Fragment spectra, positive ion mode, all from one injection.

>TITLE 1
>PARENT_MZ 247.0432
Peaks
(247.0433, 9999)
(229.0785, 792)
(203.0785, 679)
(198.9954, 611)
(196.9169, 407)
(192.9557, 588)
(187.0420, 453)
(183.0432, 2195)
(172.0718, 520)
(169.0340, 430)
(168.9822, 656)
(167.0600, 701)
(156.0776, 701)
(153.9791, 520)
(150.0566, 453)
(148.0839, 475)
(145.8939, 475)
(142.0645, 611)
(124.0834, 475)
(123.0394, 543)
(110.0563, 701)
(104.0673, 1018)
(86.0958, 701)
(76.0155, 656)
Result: Unknown. It comes off at 2.1 min.

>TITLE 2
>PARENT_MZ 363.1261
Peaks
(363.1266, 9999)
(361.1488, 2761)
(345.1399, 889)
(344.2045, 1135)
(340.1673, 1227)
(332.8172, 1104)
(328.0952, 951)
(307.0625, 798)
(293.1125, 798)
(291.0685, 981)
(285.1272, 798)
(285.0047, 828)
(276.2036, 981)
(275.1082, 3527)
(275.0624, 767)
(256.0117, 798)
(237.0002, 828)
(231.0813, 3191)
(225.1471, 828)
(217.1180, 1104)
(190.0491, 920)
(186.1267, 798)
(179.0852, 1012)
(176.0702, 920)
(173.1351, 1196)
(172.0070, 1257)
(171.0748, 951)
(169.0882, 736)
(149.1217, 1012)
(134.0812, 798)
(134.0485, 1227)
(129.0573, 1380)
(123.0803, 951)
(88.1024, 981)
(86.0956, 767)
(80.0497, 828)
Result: Neutral losses: C4H8 to 307.0625. Low-mass fragments fit 134.0812 C5H12NO3+, 86.0956 C5H12N+, 80.0497 C5H6N+. It comes off at 2.3 min.

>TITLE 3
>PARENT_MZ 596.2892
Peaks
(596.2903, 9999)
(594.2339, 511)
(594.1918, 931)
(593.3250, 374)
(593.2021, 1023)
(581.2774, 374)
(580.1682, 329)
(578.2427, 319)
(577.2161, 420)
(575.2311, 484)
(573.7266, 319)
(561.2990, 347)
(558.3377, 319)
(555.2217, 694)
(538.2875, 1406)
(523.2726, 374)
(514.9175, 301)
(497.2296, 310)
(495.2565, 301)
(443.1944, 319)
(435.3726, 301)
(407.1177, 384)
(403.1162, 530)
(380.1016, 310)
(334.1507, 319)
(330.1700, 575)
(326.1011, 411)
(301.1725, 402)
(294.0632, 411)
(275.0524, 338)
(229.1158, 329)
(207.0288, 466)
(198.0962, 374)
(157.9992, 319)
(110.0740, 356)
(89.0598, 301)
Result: Low-mass fragments fit 89.0598 C4H9O2+. It comes off at 2.9 min.

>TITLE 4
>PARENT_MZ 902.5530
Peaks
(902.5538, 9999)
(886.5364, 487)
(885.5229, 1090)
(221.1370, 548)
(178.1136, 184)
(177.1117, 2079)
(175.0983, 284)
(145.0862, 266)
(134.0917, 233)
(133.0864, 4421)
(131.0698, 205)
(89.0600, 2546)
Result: Tentative composition C39H84NO21+. It comes off at 3.2 min.
Assigned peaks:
89.0600 C4H9O2+
131.0698 C6H11O3+
133.0864 C6H13O3+
145.0862 C7H13O3+
177.1117 C8H17O4+
885.5229 C39H81O21+ loss of NH3
902.5538 C39H84NO21+ precursor

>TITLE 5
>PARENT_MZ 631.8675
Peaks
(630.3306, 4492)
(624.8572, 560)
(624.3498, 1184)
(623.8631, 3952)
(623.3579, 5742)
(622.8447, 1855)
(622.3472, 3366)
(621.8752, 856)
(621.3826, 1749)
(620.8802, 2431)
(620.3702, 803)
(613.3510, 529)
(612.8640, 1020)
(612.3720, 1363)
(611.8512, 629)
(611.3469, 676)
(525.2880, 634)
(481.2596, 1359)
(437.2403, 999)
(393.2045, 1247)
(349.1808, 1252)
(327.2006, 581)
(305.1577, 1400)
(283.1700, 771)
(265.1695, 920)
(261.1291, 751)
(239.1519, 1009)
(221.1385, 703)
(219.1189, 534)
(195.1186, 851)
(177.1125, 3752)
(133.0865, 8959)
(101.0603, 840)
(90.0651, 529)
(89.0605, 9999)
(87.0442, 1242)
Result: Low-mass fragments fit 133.0865 C6H13O3+, 101.0603 C5H9O2+, 89.0605 C4H9O2+, 87.0442 C4H7O2+. It comes off at 3.4 min.

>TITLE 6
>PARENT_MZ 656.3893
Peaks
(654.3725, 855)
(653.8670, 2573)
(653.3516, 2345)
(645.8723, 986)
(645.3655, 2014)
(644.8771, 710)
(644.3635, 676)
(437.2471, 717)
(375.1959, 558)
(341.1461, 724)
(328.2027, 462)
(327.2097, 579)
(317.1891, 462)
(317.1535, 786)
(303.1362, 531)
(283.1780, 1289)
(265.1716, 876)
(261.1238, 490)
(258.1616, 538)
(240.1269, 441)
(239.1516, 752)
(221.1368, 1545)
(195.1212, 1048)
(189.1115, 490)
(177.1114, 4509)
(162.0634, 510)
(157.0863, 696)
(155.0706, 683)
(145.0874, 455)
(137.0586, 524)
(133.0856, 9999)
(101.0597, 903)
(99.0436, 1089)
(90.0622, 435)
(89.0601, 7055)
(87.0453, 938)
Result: Low-mass fragments fit 157.0863 C8H13O3+, 155.0706 C8H11O3+, 89.0601 C4H9O2+. It comes off at 3.5 min.

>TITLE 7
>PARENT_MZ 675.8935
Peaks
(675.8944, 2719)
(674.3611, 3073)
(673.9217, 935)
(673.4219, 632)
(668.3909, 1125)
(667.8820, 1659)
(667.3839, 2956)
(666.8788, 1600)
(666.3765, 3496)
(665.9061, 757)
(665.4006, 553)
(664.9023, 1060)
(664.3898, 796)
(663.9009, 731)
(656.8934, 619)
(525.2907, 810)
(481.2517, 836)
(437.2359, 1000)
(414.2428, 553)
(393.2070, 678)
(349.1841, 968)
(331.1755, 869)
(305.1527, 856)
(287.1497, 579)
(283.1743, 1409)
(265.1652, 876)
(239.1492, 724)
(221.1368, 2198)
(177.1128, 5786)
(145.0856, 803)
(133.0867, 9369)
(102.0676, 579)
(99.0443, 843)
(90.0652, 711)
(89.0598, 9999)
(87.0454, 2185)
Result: Low-mass fragments fit 133.0867 C6H13O3+, 99.0443 C5H7O2+, 89.0598 C4H9O2+. It comes off at 3.5 min.

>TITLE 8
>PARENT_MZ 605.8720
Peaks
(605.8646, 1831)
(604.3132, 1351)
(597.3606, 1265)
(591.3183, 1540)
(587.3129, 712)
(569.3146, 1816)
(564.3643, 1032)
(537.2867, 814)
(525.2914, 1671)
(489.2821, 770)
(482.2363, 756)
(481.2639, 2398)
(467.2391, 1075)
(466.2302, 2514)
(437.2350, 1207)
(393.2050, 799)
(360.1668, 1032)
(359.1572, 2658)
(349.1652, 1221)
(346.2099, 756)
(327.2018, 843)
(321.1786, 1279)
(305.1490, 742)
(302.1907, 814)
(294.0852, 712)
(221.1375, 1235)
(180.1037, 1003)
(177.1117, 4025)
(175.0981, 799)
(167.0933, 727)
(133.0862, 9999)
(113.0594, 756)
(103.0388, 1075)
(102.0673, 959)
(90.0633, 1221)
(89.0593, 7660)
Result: Low-mass fragments fit 133.0862 C6H13O3+, 103.0388 C4H7O3+, 89.0593 C4H9O2+. It comes off at 3.5 min.

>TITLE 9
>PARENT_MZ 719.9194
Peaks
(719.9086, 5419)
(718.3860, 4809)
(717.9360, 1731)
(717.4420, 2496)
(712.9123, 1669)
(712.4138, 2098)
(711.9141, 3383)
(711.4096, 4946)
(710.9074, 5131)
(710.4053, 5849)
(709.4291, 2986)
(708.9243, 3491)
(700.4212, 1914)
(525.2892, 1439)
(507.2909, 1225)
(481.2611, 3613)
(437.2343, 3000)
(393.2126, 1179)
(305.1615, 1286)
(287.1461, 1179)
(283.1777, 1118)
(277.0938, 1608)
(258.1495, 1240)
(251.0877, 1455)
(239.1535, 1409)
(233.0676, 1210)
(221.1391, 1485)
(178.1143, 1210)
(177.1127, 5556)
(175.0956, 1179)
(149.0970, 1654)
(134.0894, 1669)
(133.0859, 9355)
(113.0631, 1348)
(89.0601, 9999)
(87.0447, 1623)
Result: Low-mass fragments fit 149.0970 C10H13O+, 89.0601 C4H9O2+, 87.0447 C4H7O2+. It comes off at 3.5 min.

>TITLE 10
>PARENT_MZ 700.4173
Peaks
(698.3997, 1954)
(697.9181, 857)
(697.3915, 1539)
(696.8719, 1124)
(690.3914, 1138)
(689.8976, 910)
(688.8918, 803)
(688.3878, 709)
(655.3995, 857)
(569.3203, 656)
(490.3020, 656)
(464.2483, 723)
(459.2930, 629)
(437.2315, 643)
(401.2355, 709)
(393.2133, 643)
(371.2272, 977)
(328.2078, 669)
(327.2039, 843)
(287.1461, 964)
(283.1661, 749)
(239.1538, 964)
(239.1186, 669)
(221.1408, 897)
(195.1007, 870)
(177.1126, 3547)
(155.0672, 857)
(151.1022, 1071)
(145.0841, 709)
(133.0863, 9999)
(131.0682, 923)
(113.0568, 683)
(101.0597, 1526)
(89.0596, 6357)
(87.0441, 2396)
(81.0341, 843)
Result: Low-mass fragments fit 133.0863 C6H13O3+, 89.0596 C4H9O2+, 87.0441 C4H7O2+, 81.0341 C5H5O+. It comes off at 3.5 min.

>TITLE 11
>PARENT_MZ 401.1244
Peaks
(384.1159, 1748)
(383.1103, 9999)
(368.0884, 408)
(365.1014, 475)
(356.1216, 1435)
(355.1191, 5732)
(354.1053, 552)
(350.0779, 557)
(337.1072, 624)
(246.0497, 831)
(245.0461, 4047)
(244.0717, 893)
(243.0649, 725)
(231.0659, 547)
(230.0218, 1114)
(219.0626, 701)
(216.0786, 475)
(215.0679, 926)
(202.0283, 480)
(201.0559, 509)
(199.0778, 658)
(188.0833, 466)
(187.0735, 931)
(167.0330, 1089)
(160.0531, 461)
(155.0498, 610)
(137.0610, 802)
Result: Tentative composition C21H21O8+. Another ion of the same compound would help confirm this. It comes off at 3.6 min.

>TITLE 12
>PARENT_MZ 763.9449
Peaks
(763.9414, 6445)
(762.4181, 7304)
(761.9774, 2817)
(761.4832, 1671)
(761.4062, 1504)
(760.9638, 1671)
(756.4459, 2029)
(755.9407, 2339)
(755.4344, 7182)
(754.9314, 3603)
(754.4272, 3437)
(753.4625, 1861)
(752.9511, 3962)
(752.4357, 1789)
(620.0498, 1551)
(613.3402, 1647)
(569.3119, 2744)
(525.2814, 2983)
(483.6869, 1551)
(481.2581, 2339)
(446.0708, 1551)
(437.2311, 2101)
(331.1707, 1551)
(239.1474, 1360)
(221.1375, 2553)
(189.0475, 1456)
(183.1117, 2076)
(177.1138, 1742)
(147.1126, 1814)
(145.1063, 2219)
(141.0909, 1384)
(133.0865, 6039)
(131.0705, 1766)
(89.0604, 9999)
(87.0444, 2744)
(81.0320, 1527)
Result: Low-mass fragments fit 147.1126 C6H15N2O2+, 133.0865 C6H13O3+, 89.0604 C4H9O2+, 87.0444 C4H7O2+. It comes off at 3.6 min.

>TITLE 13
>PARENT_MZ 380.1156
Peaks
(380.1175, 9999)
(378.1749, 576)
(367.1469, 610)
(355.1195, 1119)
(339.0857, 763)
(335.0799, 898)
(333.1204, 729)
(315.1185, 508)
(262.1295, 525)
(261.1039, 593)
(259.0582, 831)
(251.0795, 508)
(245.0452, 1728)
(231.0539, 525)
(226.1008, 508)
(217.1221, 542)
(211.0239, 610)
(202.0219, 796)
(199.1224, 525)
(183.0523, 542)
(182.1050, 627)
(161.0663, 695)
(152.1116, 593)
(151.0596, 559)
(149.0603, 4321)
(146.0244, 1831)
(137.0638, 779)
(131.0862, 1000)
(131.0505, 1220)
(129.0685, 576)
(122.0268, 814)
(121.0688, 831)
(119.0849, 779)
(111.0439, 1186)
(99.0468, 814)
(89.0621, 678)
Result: Low-mass fragments fit 131.0862 C10H11+, 119.0849 C9H11+. It comes off at 3.6 min.

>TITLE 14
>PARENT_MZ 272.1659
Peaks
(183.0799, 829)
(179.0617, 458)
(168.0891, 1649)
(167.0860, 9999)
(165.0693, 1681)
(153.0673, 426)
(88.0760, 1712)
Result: Low-mass fragments fit 88.0760 C4H10NO+. Tentative formulas, best first: C17H22NO2+ (43% of fragment height). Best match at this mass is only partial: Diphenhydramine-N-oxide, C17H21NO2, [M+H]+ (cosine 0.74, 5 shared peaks). It comes off at 3.9 min.

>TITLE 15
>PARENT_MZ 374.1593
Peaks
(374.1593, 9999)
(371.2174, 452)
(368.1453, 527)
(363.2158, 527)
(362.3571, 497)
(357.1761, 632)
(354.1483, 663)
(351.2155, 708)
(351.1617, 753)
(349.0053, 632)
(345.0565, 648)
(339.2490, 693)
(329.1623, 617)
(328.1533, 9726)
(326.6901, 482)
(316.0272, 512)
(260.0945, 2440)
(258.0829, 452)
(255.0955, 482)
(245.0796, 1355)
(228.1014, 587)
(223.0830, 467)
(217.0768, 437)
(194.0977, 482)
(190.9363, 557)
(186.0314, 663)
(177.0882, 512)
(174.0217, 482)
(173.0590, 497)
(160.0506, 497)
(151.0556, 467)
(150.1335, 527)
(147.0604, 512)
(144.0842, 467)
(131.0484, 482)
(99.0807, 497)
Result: Ion C20H24NO6+, likely [M+H]+ of C20H23NO6; structure open. It comes off at 3.9 min.
Ranked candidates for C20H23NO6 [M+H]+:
CCCCC(NC(=O)COc1ccc2c3c(c(=O)oc2c1)CCC3)C(=O)O: 9%
CCC(C)C(NC(=O)COc1ccc2c3c(c(=O)oc2c1)CCC3)C(=O)O: 7%
something else: 84%
Assigned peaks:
99.0807 C6H11O+
131.0484 C9H7O+
173.0590 C11H9O2+
194.0977 C14H12N+ loss of C6H12O6
228.1014 C14H14NO2+ loss of C6H10O4
245.0796 C14H13O4+ loss of C6H11NO2
328.1533 C19H22NO4+ loss of CH2O2
374.1593 C20H24NO6+ precursor

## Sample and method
Sample origin: Homo sapiens
MS platform: maXis impact HD
Method: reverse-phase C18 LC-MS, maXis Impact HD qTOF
Material: stool (fecal swab)
Extract: 90% ethanol-water
Title: American Gut Phase 1 - Metabolomics
Keywords: human, stool, fecal, metabolome
